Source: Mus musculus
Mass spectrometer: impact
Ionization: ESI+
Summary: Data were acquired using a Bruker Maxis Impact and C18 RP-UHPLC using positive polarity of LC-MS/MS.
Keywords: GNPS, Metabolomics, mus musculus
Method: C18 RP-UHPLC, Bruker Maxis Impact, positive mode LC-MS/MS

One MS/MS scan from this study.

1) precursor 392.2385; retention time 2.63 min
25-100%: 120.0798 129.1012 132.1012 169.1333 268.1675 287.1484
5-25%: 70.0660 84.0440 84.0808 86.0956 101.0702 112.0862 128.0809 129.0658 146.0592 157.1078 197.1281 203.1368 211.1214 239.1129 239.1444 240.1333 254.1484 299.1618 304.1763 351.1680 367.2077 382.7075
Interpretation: Fragments with one fitting formula: 157.1078 C6H13N4O+, 129.0658 C5H9N2O2+, 128.0809 C5H10N3O+, 120.0798 C8H10N+, 112.0862 C5H10N3+, 101.0702 C4H9N2O+, 86.0956 C5H12N+, 84.0808 C5H10N+, 84.0440 C4H6NO+. Possible markers: 120.0798 (phenylalanine immonium), 86.0956 (leucine or isoleucine immonium), 84.0808 (lysine or pipecolate immonium).
